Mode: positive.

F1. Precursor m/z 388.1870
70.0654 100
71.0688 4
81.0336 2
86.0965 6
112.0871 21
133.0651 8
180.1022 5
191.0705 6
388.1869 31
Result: Tentative composition C20H26N3O5+. Another ion of the same compound would help confirm this. Confidence 0.56. Retention 182 s.
Peaks:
70.0654 C4H8N+
86.0965 C5H12N+
112.0871 C5H10N3+
133.0651 C9H9O+
180.1022 C10H14NO2+
191.0705 C11H11O3+ (loss of C9H15N3O2)
388.1869 C20H26N3O5+ precursor

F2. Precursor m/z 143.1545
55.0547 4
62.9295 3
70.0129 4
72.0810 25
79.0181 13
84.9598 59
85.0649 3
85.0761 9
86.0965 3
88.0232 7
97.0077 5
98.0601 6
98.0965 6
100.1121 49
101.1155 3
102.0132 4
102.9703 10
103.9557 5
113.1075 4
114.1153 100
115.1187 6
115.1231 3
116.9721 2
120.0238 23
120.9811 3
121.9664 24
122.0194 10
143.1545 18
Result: Likely formula C8H18N2 ([M+H]+, ion C8H19N2+). Confidence 0.73. Retention 197 s.
Peaks:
72.0810 C4H10N+ (loss of C4H9N)
85.0761 C4H9N2+ (loss of C4H10)
98.0965 C6H12N+ (loss of C2H7N)
100.1121 C6H14N+ (loss of C2H5N)
113.1075 C6H13N2+ (loss of C2H6)
143.1545 C8H19N2+ precursor

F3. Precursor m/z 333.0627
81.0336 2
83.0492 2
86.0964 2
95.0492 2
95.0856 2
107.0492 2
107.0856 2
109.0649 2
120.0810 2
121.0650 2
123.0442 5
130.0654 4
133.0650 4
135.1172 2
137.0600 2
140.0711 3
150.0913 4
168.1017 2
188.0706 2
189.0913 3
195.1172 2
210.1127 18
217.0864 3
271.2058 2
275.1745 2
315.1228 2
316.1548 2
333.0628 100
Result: Tentative composition C12H14N4NaO4S+. This scan alone may not settle the call. Confidence 0.83. Retention 203 s.
Peaks:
81.0336 C5H5O+
83.0492 C5H7O+
95.0492 C6H7O+
95.0856 C7H11+
107.0492 C7H7O+
107.0856 C8H11+
109.0649 C7H9O+
120.0810 C8H10N+
121.0650 C8H9O+
123.0442 C7H7O2+
130.0654 C9H8N+
133.0650 C9H9O+ (loss of C3H5N4NaO3S)
137.0600 C8H9O2+ (loss of C4H5N4NaO2S)
140.0711 C7H10NO2+ (loss of C5H4N3NaO2S)
150.0913 C9H12NO+ (loss of C3H2N3NaO3S)
168.1017 C9H14NO2+ (loss of C3N3NaO2S)
188.0706 C11H10NO2+ (loss of CH4N3NaO2S)
333.0628 C12H14N4NaO4S+ precursor

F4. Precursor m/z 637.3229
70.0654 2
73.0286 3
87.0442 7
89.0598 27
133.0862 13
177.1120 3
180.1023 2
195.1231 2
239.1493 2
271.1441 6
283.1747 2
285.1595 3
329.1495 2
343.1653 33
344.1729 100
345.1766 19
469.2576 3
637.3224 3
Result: Tentative composition C34H45N4O8+. Another ion of the same compound would help confirm this. Confidence 0.74. Retention 191 s.
Peaks:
87.0442 C4H7O2+
271.1441 C16H19N2O2+
343.1653 C19H23N2O4+
344.1729 C19H24N2O4+•
637.3224 C34H45N4O8+ precursor

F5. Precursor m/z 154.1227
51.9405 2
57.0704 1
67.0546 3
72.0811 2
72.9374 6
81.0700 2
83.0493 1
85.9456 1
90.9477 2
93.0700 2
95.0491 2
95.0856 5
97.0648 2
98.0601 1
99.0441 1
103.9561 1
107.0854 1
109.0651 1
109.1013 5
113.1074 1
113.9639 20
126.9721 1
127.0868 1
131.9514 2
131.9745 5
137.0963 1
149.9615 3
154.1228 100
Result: Tentative composition C9H16NO+. Retention 197 s.

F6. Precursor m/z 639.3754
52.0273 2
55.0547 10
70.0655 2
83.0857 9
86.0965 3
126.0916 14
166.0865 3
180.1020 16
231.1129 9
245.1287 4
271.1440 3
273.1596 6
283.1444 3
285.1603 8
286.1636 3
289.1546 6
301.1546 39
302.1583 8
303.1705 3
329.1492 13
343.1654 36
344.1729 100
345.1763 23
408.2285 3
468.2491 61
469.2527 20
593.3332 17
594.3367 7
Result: Tentative composition C35H51N4O7+. Confidence 0.77. Retention 208 s.
Peaks:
55.0547 C4H7+
83.0857 C6H11+
126.0916 C7H12NO+
180.1020 C10H14NO2+
231.1129 C13H15N2O2+
273.1596 C16H21N2O2+
285.1603 C17H21N2O2+
289.1546 C16H21N2O3+
301.1546 C17H21N2O3+
329.1492 C18H21N2O4+
343.1654 C19H23N2O4+
344.1729 C19H24N2O4+•
468.2491 C26H34N3O5+ (loss of C9H17NO2)
593.3332 C33H45N4O6+ (loss of C2H6O)

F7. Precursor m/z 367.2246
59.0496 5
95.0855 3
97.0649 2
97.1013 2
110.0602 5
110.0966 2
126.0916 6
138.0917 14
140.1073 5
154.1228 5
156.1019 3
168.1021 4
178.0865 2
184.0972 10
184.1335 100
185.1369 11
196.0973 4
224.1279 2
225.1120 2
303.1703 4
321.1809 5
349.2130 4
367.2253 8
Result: Low-mass fragments fit 138.0917 C8H12NO+, 126.0916 C7H12NO+, 110.0602 C6H8NO+, 59.0496 C3H7O+. No formula scored well. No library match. Retention 200 s.

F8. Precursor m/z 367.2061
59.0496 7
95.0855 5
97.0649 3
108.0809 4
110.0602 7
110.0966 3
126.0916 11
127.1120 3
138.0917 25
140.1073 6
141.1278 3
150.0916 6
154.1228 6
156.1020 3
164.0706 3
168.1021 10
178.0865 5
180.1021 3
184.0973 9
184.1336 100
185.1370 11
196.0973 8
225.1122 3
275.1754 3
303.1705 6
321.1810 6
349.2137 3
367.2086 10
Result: Low-mass fragments fit 154.1228 C9H16NO+, 150.0916 C9H12NO+, 140.1073 C8H14NO+, 138.0917 C8H12NO+, 126.0916 C7H12NO+, 110.0602 C6H8NO+, 59.0496 C3H7O+. No formula scored well. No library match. Retention 198 s.

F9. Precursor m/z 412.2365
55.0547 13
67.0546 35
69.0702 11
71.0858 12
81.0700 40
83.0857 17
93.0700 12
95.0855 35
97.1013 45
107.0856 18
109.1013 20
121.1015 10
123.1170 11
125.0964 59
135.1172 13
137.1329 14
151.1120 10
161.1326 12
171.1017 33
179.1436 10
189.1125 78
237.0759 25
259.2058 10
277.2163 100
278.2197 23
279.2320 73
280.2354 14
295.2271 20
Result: Tentative composition C18H38NO7S+. This scan alone may not settle the call. Confidence 0.71. Retention 205 s.
Peaks:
55.0547 C4H7+
67.0546 C5H7+
69.0702 C5H9+
71.0858 C5H11+
81.0700 C6H9+
83.0857 C6H11+
93.0700 C7H9+
95.0855 C7H11+
97.1013 C7H13+
107.0856 C8H11+
109.1013 C8H13+
121.1015 C9H13+
123.1170 C9H15+
125.0964 C8H13O+
135.1172 C10H15+
137.1329 C10H17+
151.1120 C10H15O+
161.1326 C12H17+
171.1017 C9H15O3+
179.1436 C12H19O+
189.1125 C9H17O4+

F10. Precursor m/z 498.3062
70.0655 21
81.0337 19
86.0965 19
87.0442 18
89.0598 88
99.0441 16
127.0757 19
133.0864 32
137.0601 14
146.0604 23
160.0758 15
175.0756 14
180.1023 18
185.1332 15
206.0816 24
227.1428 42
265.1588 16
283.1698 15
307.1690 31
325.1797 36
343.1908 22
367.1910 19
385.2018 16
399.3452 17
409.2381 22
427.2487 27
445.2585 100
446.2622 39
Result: Tentative composition C26H44NO8+. Confidence 0.80. Retention 204 s.
Peaks:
81.0337 C5H5O+
87.0442 C4H7O2+
89.0598 C4H9O2+
99.0441 C5H7O2+
127.0757 C7H11O2+
133.0864 C6H13O3+
137.0601 C8H9O2+
160.0758 C10H10NO+
175.0756 C11H11O2+
180.1023 C10H14NO2+
185.1332 C14H17+
206.0816 C11H12NO3+
227.1428 C16H19O+
265.1588 C19H21O+
367.1910 C23H27O4+ (loss of C3H17NO4)
385.2018 C23H29O5+ (loss of C3H15NO3)
409.2381 C26H33O4+ (loss of H11NO4)
427.2487 C26H35O5+ (loss of H9NO3)
445.2585 C26H37O6+ (loss of 2 H2O + NH3)

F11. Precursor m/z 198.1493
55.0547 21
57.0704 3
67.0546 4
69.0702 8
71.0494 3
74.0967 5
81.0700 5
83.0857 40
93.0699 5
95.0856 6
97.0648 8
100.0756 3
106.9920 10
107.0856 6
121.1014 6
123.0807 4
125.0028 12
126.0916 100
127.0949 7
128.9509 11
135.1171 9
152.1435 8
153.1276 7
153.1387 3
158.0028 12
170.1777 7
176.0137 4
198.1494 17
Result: Tentative composition C11H20NO2+. Confidence 0.66. Retention 196 s.
Peaks:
55.0547 C4H7+ (loss of C7H13NO2)
69.0702 C5H9+ (loss of C6H11NO2)
74.0967 C4H12N+ (loss of C7H8O2)
81.0700 C6H9+ (loss of C5H11NO2)
83.0857 C6H11+ (loss of C5H9NO2)
93.0699 C7H9+ (loss of C4H11NO2)
95.0856 C7H11+ (loss of C4H9NO2)
97.0648 C6H9O+ (loss of C5H11NO)
107.0856 C8H11+ (loss of C3H9NO2)
121.1014 C9H13+ (loss of C2H7NO2)
126.0916 C7H12NO+ (loss of C4H8O)
135.1171 C10H15+ (loss of CH5NO2)
152.1435 C10H18N+ (loss of CH2O2)
153.1276 C10H17O+ (loss of CH3NO)
198.1494 C11H20NO2+ precursor

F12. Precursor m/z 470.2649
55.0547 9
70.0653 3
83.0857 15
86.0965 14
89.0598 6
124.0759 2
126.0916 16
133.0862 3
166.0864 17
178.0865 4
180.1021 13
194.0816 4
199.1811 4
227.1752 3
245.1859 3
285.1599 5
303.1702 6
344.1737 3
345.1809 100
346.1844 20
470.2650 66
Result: Tentative composition C26H36N3O5+. Possibly formed in the source. Confidence 0.87. Retention 195 s.
Peaks:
55.0547 C4H7+
83.0857 C6H11+
86.0965 C5H12N+
126.0916 C7H12NO+
166.0864 C9H12NO2+
180.1021 C10H14NO2+
194.0816 C10H12NO3+
285.1599 C17H21N2O2+ (loss of C9H15NO3)
303.1702 C17H23N2O3+ (loss of C9H13NO2)
345.1809 C19H25N2O4+ (loss of C7H11NO)
470.2650 C26H36N3O5+ precursor

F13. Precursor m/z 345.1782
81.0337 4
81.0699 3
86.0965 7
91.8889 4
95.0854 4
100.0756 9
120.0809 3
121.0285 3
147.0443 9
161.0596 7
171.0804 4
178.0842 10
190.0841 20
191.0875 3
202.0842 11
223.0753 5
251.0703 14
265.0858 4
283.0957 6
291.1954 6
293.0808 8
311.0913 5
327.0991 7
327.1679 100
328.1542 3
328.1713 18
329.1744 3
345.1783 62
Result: Tentative composition C17H26N2NaO4+. Confidence 0.51. Retention 187 s.
Peaks:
86.0965 C5H12N+
100.0756 C5H10NO+
147.0443 C9H7O2+ (loss of C8H19N2NaO2)
161.0596 C10H9O2+ (loss of C7H17N2NaO2)
178.0842 C8H13NNaO2+ (loss of C9H13NO2)
190.0841 C9H13NNaO2+ (loss of C8H13NO2)
202.0842 C10H13NNaO2+ (loss of C7H13NO2)
327.1679 C17H24N2NaO3+ (loss of H2O)
345.1783 C17H26N2NaO4+ precursor
Chance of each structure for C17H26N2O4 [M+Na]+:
CC(=O)C1CN(CN2CC(C(C)=O)C(C(C)=O)C2)CC1C(C)=O 0.06
1,5-bis(7-oxoazepan-2-yl)pentane-1,5-dione, O=C1CCCCC(C(=O)CCCC(=O)C2CCCCC(=O)N2)N1 0.05
none of these 0.89

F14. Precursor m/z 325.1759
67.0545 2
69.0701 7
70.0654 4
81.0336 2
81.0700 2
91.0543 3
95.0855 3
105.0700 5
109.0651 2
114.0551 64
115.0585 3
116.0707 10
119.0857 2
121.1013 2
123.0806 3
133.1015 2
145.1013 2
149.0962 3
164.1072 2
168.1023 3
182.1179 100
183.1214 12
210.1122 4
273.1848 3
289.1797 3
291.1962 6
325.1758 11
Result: Tentative composition C16H25N2O5+. The call may need more than this one scan. Confidence 0.66. Retention 201 s.
Peaks:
69.0701 C5H9+
70.0654 C4H8N+
105.0700 C8H9+
114.0551 C5H8NO2+
116.0707 C5H10NO2+
182.1179 C10H16NO2+ (loss of C6H9NO3)
210.1122 C11H16NO3+ (loss of C5H9NO2)
325.1758 C16H25N2O5+ precursor

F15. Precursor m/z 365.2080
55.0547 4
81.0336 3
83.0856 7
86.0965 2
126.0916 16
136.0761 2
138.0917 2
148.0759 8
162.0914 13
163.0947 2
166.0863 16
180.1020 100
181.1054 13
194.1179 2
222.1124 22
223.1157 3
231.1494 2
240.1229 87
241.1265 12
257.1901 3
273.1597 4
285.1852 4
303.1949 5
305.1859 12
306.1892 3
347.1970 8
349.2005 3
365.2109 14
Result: Tentative composition C19H29N2O5+. This scan alone may not settle the call. Confidence 0.64. Retention 209 s.
Peaks:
55.0547 C4H7+
83.0856 C6H11+
126.0916 C7H12NO+
148.0759 C9H10NO+
162.0914 C10H12NO+
166.0863 C9H12NO2+ (loss of C10H17NO3)
180.1020 C10H14NO2+ (loss of C9H15NO3)
222.1124 C12H16NO3+ (loss of C7H13NO2)
240.1229 C12H18NO4+ (loss of C7H11NO)
273.1597 C16H21N2O2+ (loss of C3H8O3)
305.1859 C17H25N2O3+ (loss of C2H4O2)
347.1970 C19H27N2O4+ (loss of H2O)
365.2109 C19H29N2O5+ precursor

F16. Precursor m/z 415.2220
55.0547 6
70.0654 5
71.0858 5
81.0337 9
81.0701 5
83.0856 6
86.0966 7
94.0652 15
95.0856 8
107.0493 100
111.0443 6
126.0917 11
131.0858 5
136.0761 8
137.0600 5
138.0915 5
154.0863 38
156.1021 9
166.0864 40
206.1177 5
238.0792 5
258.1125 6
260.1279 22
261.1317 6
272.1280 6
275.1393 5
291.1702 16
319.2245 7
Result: Likely formula C23H30N2O5 ([M+H]+, ion C23H31N2O5+). Confidence 0.78. Retention 203 s.
Peaks:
55.0547 C4H7+
70.0654 C4H8N+
71.0858 C5H11+
81.0337 C5H5O+
81.0701 C6H9+
83.0856 C6H11+
86.0966 C5H12N+
94.0652 C6H8N+
95.0856 C7H11+
107.0493 C7H7O+
111.0443 C6H7O2+
126.0917 C7H12NO+
131.0858 C10H11+
136.0761 C8H10NO+
137.0600 C8H9O2+
138.0915 C8H12NO+
154.0863 C8H12NO2+
156.1021 C8H14NO2+
166.0864 C9H12NO2+
206.1177 C12H16NO2+
258.1125 C15H16NO3+ (loss of C8H15NO2)
260.1279 C15H18NO3+ (loss of C8H13NO2)
272.1280 C16H18NO3+ (loss of C7H13NO2)
275.1393 C15H19N2O3+ (loss of C8H12O2)
291.1702 C16H23N2O3+ (loss of C7H8O2)

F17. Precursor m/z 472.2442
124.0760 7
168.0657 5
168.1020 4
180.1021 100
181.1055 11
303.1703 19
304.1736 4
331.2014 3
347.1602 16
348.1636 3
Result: Likely formula C25H33N3O6 ([M+H]+, ion C25H34N3O6+). This scan alone may not settle the call. Confidence 0.73. Retention 203 s.
Peaks:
124.0760 C7H10NO+
168.0657 C8H10NO3+
168.1020 C9H14NO2+
180.1021 C10H14NO2+
303.1703 C17H23N2O3+ (loss of C8H11NO3)
347.1602 C18H23N2O5+ (loss of C7H11NO)

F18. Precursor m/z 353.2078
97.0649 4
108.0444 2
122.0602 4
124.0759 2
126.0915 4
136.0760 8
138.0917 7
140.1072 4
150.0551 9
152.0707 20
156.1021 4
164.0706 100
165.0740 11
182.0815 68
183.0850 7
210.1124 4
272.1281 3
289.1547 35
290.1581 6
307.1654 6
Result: Tentative composition C18H29N2O5+. Another ion of the same compound would help confirm this. Confidence 0.60. Retention 197 s.
Peaks:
136.0760 C8H10NO+
138.0917 C8H12NO+
140.1072 C8H14NO+
150.0551 C8H8NO2+
152.0707 C8H10NO2+
164.0706 C9H10NO2+ (loss of C9H19NO3)
182.0815 C9H12NO3+ (loss of C9H17NO2)
289.1547 C16H21N2O3+ (loss of C2H8O2)
307.1654 C16H23N2O4+ (loss of C2H6O)

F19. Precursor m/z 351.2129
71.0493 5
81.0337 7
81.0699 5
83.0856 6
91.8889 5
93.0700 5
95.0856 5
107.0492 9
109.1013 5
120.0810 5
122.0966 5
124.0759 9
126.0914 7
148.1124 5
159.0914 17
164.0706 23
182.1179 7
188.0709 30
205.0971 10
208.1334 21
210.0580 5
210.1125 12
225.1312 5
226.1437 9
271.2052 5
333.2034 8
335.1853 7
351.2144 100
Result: Neutral losses: H2O to 333.2034. Low-mass fragments fit 148.1124 C10H14N+, 126.0914 C7H12NO+, 124.0759 C7H10NO+, 122.0966 C8H12N+, 120.0810 C8H10N+, 109.1013 C8H13+, 107.0492 C7H7O+, 95.0856 C7H11+, 93.0700 C7H9+, 83.0856 C6H11+, 81.0699 C6H9+, 81.0337 C5H5O+, 71.0493 C4H7O+. Often a marker: 120.0810 (phenylalanine immonium); isomers are possible. No formula scored well. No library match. Retention 208 s.
